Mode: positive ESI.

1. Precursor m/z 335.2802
85.1015	20	C6H13+
89.0605	66
90.0643	3
99.1174	4	C7H15+
107.0717	12	C4H11O3+
133.0867	52
134.0892	5
151.0976	6	C6H15O4+ (loss of C12H24O)
177.1121	13
195.1238	100	C8H19O5+ (loss of C10H20)
196.1278	6
335.2812	6	C18H39O5+ precursor
-> [M+H]+ of C18H38O5; a weak lead is 2-[2-[2-(2-decoxyethoxy)ethoxy]ethoxy]ethanol, CCCCCCCCCCOCCOCCOCCOCCO or something close to it. Estimated probability 0.56. tR 255 s.
Ranked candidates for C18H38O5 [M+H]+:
  2-[2-[2-(2-decoxyethoxy)ethoxy]ethoxy]ethanol, CCCCCCCCCCOCCOCCOCCOCCO, p=0.56
  2-[2-[2-[2-(3-methylnonoxy)ethoxy]ethoxy]ethoxy]ethanol, CCCCCCC(C)CCOCCOCCOCCOCCO, p=0.06
  2-[2-[2-[2-(2-methylnonoxy)ethoxy]ethoxy]ethoxy]ethanol, CCCCCCCC(C)COCCOCCOCCOCCO, p=0.03
  something else, p=0.35

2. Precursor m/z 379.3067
85.1017	18	C6H13+
89.0609	100	C4H9O2+
90.0620	8
107.0720	5
133.0871	98	C6H13O3+
134.0885	6
141.1656	8	C10H21+
151.0956	8
177.1116	22
178.1181	3
195.1284	8
239.1489	87
240.1521	10
379.3090	3	C20H43O6+ precursor
-> Likely formula C20H42O6 ([M+H]+, ion C20H43O6+). This scan alone may not settle the call. Estimated probability 0.77. tR 253 s.
Ranked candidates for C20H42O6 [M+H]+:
  2-[2-[2-[2-(2-decoxyethoxy)ethoxy]ethoxy]ethoxy]ethanol, CCCCCCCCCCOCCOCCOCCOCCOCCO, p=0.27
  CC(C)CCCCCCCOCCOCCOCCOCCOCCO, p=0.06
  CCCCCCC(C)CCOCCOCCOCCOCCOCCO, p=0.05
  CCCCCCCC(C)COCCOCCOCCOCCOCCO, p=0.04
  something else, p=0.58

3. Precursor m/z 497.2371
81.0712	6	C6H9+
91.0552	5	C7H7+
117.0728	4
119.0864	9	C9H11+
133.1021	10	C10H13+
147.1182	5	C11H15+
171.1396	10	C10H19O2+
175.1489	22	C13H19+
377.1912	4
435.2347	5
437.2145	19
438.2209	4
495.2583	18
497.2367	100	C23H38NaO10+ precursor
-> Tentative composition C23H38NaO10+. Estimated probability 0.68. tR 227 s.

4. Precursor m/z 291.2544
85.1014	16	C6H13+
86.1064	3
89.0601	100
91.0537	4
99.1177	4	C7H15+ (loss of C9H20O4)
105.0458	3
107.0703	13	C4H11O3+ (loss of C12H24O)
120.0442	4
133.0701	6
135.0824	3
141.1667	4
151.0995	66
173.1041	4
183.1789	4
-> Likely formula C16H34O4 ([M+H]+, ion C16H35O4+). This scan alone may not settle the call. Estimated probability 0.88. tR 257 s.
Ranked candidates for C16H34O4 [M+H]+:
  2-[2-(2-decoxyethoxy)ethoxy]ethanol, CCCCCCCCCCOCCOCCOCCO, p=0.29
  2-[2-(2-decan-5-yloxyethoxy)ethoxy]ethanol, CCCCCC(CCCC)OCCOCCOCCO, p=0.06
  2-[2-[2-(4-methylnonoxy)ethoxy]ethoxy]ethanol, CCCCCC(C)CCCOCCOCCOCCO, p=0.03
  2-[2-[2-(7-methylnonoxy)ethoxy]ethoxy]ethanol, CCC(C)CCCCCCOCCOCCOCCO, p=0.03
  2-[2-(2-decan-2-yloxyethoxy)ethoxy]ethanol, CCCCCCCCC(C)OCCOCCOCCO, p=0.03
  something else, p=0.56

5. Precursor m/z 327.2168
79.0548	25	C6H7+
81.0695	17	C6H9+
85.0647	15	C5H9O+
91.0555	35	C7H7+
93.0698	35	C7H9+
95.0849	20
105.0470	13
107.0866	12	C8H11+
119.0897	20
121.1046	14
133.1034	23
149.1334	100	C11H17+ (loss of C7H14O5)
189.1639	66
207.1759	14	C14H23O+ (loss of C4H8O4)
-> Tentative composition C18H31O5+. This ion alone may not settle the call. Estimated probability 0.63. tR 227 s.

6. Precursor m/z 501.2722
95.0874	19
105.0707	18	C8H9+
117.0699	21	C9H9+
119.0887	22
131.0874	24	C10H11+
145.1013	40	C11H13+
147.1182	28	C11H15+
159.1185	35	C12H15+
171.1390	26	C10H19O2+
175.1498	23	C13H19+
201.1655	100	C15H21+
259.2094	34
261.1886	35
498.2305	18
-> Likely formula C25H40O10 ([M+H]+, ion C25H41O10+). This scan alone may not settle the call. Estimated probability 0.76. tR 229 s.

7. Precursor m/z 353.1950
81.0700	7	C6H9+
89.0607	11	C4H9O2+
95.0863	11	C7H11+
109.1016	9	C8H13+
133.0881	5
151.1487	13	C11H19+
152.1528	6
195.1229	27
211.1678	4	C11H24NaO2+ (loss of C6H6O4)
217.1967	6	C16H25+ (loss of CH5NaO6)
293.1734	24	C15H26NaO4+ (loss of C2H4O2)
335.2819	6
351.2182	10
353.1953	100	C17H30NaO6+ precursor
-> Likely formula C17H30O6 ([M+Na]+, ion C17H30NaO6+). Estimated probability 0.96. tR 253 s.
Ranked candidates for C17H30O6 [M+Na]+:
  CCCCCCCCC(OC(C)=O)C(COC(C)=O)OC(C)=O (in silico), p=0.05
  2,2-bis(acetyloxymethyl)nonyl acetate, CCCCCCCC(COC(C)=O)(COC(C)=O)COC(C)=O, p=0.05
  something else, p=0.90

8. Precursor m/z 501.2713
81.0709	28	C6H9+
95.0864	34	C7H11+
97.0665	23
107.0862	27	C8H11+
117.0724	29
119.0861	31	C9H11+
121.1024	36	C9H13+
131.0866	50	C10H11+
145.1029	37	C11H13+
159.1180	47	C12H15+
201.1659	100	C15H21+
202.1687	30
259.2080	50	C18H27O+
261.1833	25
-> Tentative composition C25H41O10+. Estimated probability 0.81. tR 230 s.

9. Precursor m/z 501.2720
91.0553	8	C7H7+
95.0845	14
105.0719	9
107.0871	11	C8H11+
119.0864	10	C9H11+
131.0873	8	C10H11+
145.1030	21	C11H13+
159.1180	7	C12H15+
161.1333	9	C12H17+
173.1317	8
201.1649	100	C15H21+
202.1679	15
241.1974	9	C18H25+
259.2105	9
-> Likely formula C25H40O10 ([M+H]+, ion C25H41O10+). Estimated probability 0.79. tR 235 s.

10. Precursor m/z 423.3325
83.0864	6	C6H11+
85.1013	15	C6H13+
89.0600	100	C4H9O2+
107.0706	9	C4H11O3+
117.0924	5	C6H13O2+
133.0866	59	C6H13O3+
141.1651	7	C10H21+
177.1145	19
185.1918	11	C12H25O+
229.2175	8	C14H29O2+ (loss of C8H18O5)
252.2697	22
270.2790	11
283.1762	17	C12H27O7+ (loss of C10H20)
423.3319	7	C22H47O7+ precursor
-> [M+H]+ of C22H46O7; a weak lead is CCCCCCCCCCOCCOCCOCCOCCOCCOCCO or something close to it. Estimated probability 0.60. tR 256 s.
Ranked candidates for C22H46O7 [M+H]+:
  CCCCCCCCCCOCCOCCOCCOCCOCCOCCO, p=0.60
  CCCCCC(CCC)COCCOCCOCCOCCOCCOCCO, p=0.05
  something else, p=0.35

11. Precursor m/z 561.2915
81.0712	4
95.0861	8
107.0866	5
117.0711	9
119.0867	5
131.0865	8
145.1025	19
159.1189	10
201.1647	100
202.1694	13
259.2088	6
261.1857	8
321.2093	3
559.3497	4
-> By mass alone: 145.1025 C11H13+, 131.0865 C10H11+, 117.0711 C9H9+, 95.0861 C7H11+. tR 232 s.

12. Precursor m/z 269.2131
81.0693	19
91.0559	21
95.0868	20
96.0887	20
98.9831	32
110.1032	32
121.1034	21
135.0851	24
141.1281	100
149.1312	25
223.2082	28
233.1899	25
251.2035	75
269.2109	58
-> Neutral losses: H2O to 251.2035, CH2O2 to 223.2082. By mass alone: 141.1281 C9H17O+, 95.0868 C7H11+. tR 231 s.

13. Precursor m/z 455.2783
97.1019	8	C7H13+
98.9847	34	H4O4P+
133.0886	6
134.0913	5
155.0114	100	C3H8O5P+
161.1327	5	C12H17+
171.1385	12	C10H19O2+
173.0222	23	C3H10O6P+
207.2118	6	C15H27+
229.0516	23
277.2173	5	C18H29O2+ (loss of C3H15O6P)
282.2867	6
453.2616	10
453.3091	5
-> Tentative composition C21H44O8P+. Class: Glycerophospholipids. Estimated probability 0.57. tR 233 s.

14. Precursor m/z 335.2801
85.1007	11
89.0605	78
107.0703	11	C4H11O3+
133.0857	51
141.1659	5
151.0976	12	C6H15O4+ (loss of C12H24O)
177.1103	11
195.1234	100	C8H19O5+ (loss of C10H20)
196.1281	8
227.2004	7
-> Likely formula C18H38O5 ([M+H]+, ion C18H39O5+). This scan alone may not settle the call. Estimated probability 0.77. tR 256 s.
Ranked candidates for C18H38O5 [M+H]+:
  2-[2-[2-(2-decoxyethoxy)ethoxy]ethoxy]ethanol, CCCCCCCCCCOCCOCCOCCOCCO, p=0.28
  2-[2-[2-[2-(3-methylnonoxy)ethoxy]ethoxy]ethoxy]ethanol, CCCCCCC(C)CCOCCOCCOCCOCCO, p=0.03
  something else, p=0.69

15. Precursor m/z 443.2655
89.0611	21	C4H9O2+
95.0872	21
107.0861	14	C8H11+
109.1031	15
119.0861	26	C9H11+
121.1019	23	C9H13+
133.1024	33	C10H13+
147.1172	49	C11H15+
161.1328	20	C12H17+
203.1802	100	C15H23+
204.1850	22
263.2035	23
299.2609	41	C18H35O3+ (loss of C5H4O5)
300.2640	29
-> Tentative composition C23H39O8+. Estimated probability 0.56. tR 247 s.
Ranked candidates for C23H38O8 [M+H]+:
  Cochliobolin E, CC(=O)OCC1C2C(COC3OC(CO)C(O)C(O)C3O)=C(C)C1(C)CCC2C(C)C, p=0.11
  something else, p=0.89

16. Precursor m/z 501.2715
91.0551	15	C7H7+
93.0713	14	C7H9+
95.0863	24	C7H11+
105.0705	12	C8H9+
117.0708	17	C9H9+
119.0873	23
137.0974	12	C9H13O+
145.1012	23	C11H13+
199.1391	11
201.1657	100	C15H21+
259.2056	18
261.1913	11
319.2310	10
498.2469	13
-> Likely formula C25H40O10 ([M+H]+, ion C25H41O10+). Estimated probability 0.78. tR 231 s.

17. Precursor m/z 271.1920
81.0702	36	C6H9+ (loss of C9H18O4)
83.0882	5
93.0719	6
95.0867	100	C7H11+ (loss of C8H16O4)
109.1030	26
125.0997	4
135.1183	3
151.1495	79	C11H19+ (loss of C4H8O4)
152.1514	6
155.1121	3
211.1749	8
271.1926	4	C15H27O4+ precursor
-> Likely formula C15H26O4 ([M+H]+, ion C15H27O4+). This scan alone may not settle the call. Estimated probability 0.71. tR 250 s.

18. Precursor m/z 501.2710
81.0710	13	C6H9+
91.0546	13	C7H7+
93.0710	14	C7H9+
119.0893	14
121.1025	19	C9H13+
131.0898	16
145.1017	49	C11H13+
159.1184	32	C12H15+
173.1343	21	C13H17+
201.1652	100	C15H21+
259.2102	15
261.1855	36	C17H25O2+
498.2398	26
499.2820	22
-> Likely formula C25H40O10 ([M+H]+, ion C25H41O10+). This scan alone may not settle the call. Estimated probability 0.76. tR 228 s.

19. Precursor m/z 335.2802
85.1024	17	C6H13+
89.0601	78
90.0631	4
107.0719	12	C4H11O3+
109.1004	3
133.0861	58
134.0892	5
141.1672	4
151.0977	16	C6H15O4+ (loss of C12H24O)
177.1132	14
195.1241	100	C8H19O5+ (loss of C10H20)
196.1300	7
335.2809	4	C18H39O5+ precursor
-> [M+H]+ of C18H38O5; a weak lead is 2-[2-[2-(2-decoxyethoxy)ethoxy]ethoxy]ethanol, CCCCCCCCCCOCCOCCOCCOCCO or something close to it. Estimated probability 0.56. tR 255 s.
Ranked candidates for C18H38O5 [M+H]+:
  2-[2-[2-(2-decoxyethoxy)ethoxy]ethoxy]ethanol, CCCCCCCCCCOCCOCCOCCOCCO, p=0.56
  2-[2-[2-[2-(3-methylnonoxy)ethoxy]ethoxy]ethoxy]ethanol, CCCCCCC(C)CCOCCOCCOCCOCCO, p=0.06
  2-[2-[2-[2-(2-methylnonoxy)ethoxy]ethoxy]ethoxy]ethanol, CCCCCCCC(C)COCCOCCOCCOCCO, p=0.03
  something else, p=0.35

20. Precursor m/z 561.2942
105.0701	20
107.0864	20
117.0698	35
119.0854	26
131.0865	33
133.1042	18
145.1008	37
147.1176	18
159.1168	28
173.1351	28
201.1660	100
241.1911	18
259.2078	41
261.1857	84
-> By mass alone: 147.1176 C11H15+, 131.0865 C10H11+, 107.0864 C8H11+, 105.0701 C8H9+. tR 228 s.

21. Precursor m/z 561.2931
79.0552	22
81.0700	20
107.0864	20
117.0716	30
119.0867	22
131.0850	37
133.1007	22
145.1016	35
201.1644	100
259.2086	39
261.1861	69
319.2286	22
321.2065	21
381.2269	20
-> By mass alone: 145.1016 C11H13+, 119.0867 C9H11+, 107.0864 C8H11+, 81.0700 C6H9+, 79.0552 C6H7+. tR 229 s.

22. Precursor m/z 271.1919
81.0709	26	C6H9+ (loss of C9H18O4)
95.0860	100	C7H11+ (loss of C8H16O4)
96.0892	12
97.1015	4	C7H13+ (loss of C8H14O4)
109.1029	46	C8H13+ (loss of C7H14O4)
110.1065	9
122.1017	4
151.1490	59	C11H19+ (loss of C4H8O4)
152.1499	9
153.1278	6	C10H17O+ (loss of C5H10O3)
163.1512	4
169.1624	7
187.9057	5
211.1724	8
-> Likely formula C15H26O4 ([M+H]+, ion C15H27O4+). This scan alone may not settle the call. Estimated probability 0.84. tR 249 s.

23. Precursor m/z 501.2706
79.0552	5	C6H7+
95.0866	8	C7H11+
107.0856	5	C8H11+
117.0705	8	C9H9+
119.0859	5	C9H11+
131.0853	8
133.1013	5	C10H13+
145.1017	20	C11H13+
146.1066	4
159.1188	9	C12H15+
173.1325	5
201.1646	100	C15H21+
202.1680	18
259.2082	5	C18H27O+
-> Tentative composition C25H41O10+. Estimated probability 0.88. tR 232 s.

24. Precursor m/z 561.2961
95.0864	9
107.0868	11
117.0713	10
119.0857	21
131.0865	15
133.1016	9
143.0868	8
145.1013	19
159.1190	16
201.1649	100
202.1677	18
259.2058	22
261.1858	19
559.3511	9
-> By mass alone: 143.0868 C11H11+, 133.1016 C10H13+, 131.0865 C10H11+, 119.0857 C9H11+, 117.0713 C9H9+, 107.0868 C8H11+, 95.0864 C7H11+. tR 231 s.

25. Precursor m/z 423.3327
85.1014	15	C6H13+
89.0606	100	C4H9O2+
90.0628	5
99.1186	4
107.0722	6
133.0866	71	C6H13O3+
141.1671	10
151.0959	4
177.1141	25	C8H17O4+
195.1226	6
239.1512	7	C10H23O6+ (loss of C12H24O)
265.1638	3
283.1769	40	C12H27O7+ (loss of C10H20)
423.3311	4	C22H47O7+ precursor
-> [M+H]+ of C22H46O7; a weak lead is CCCCCCCCCCOCCOCCOCCOCCOCCOCCO or something close to it. Class: Organooxygen compounds. Estimated probability 0.62. tR 252 s.
Ranked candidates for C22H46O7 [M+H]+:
  CCCCCCCCCCOCCOCCOCCOCCOCCOCCO, p=0.62
  CCCCCC(CCC)COCCOCCOCCOCCOCCOCCO, p=0.05
  something else, p=0.33

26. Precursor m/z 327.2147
81.0705	24	C6H9+
85.0652	17	C5H9O+
91.0560	34
93.0716	32
107.0874	26
121.1008	25
133.1006	25
147.1195	18
149.1332	100	C11H17+ (loss of C5H15NaO5)
171.0115	20
189.1628	32
199.0404	18
207.1758	41	C14H23O+ (loss of C2H9NaO4)
325.1634	29
-> Likely formula C16H32O5 ([M+Na]+, ion C16H32NaO5+). This ion alone may not settle the call. Estimated probability 0.84. tR 228 s.

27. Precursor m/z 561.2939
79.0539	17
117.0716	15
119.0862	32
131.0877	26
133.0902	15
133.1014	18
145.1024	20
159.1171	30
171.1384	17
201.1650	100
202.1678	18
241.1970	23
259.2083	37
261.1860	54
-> By mass alone: 159.1171 C12H15+, 145.1024 C11H13+, 133.1014 C10H13+, 119.0862 C9H11+. tR 230 s.

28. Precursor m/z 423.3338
85.1026	13	C6H13+
89.0602	100	C4H9O2+
90.0673	10
107.0704	8	C4H11O3+
133.0866	47	C6H13O3+
134.0889	11
177.1142	21	C8H17O4+
227.2016	11	C14H27O2+ (loss of C8H20O5)
239.1501	12	C10H23O6+ (loss of C12H24O)
252.2702	19
253.2753	8
270.2810	11
283.1772	13	C12H27O7+ (loss of C10H20)
423.3303	11	C22H47O7+ precursor
-> Likely formula C22H46O7 ([M+H]+, ion C22H47O7+). This scan alone may not settle the call. Estimated probability 0.75. tR 258 s.
Ranked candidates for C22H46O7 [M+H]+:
  CCCCCCCCCCOCCOCCOCCOCCOCCOCCO, p=0.28
  CCCCCCC(CCC)OCCOCCOCCOCCOCCOCCO, p=0.04
  something else, p=0.68

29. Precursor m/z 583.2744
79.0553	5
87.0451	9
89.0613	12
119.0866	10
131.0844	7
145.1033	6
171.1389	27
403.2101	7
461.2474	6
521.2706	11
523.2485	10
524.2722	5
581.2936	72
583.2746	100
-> Tentative composition C27H44NaO12+. This scan alone may not settle the call. tR 227 s.

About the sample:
Sample origin: Homo sapiens
Mass spectrometer: maXis
This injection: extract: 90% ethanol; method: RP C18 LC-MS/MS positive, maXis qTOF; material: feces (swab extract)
Data set: AMG 500 antibiotics 09222016
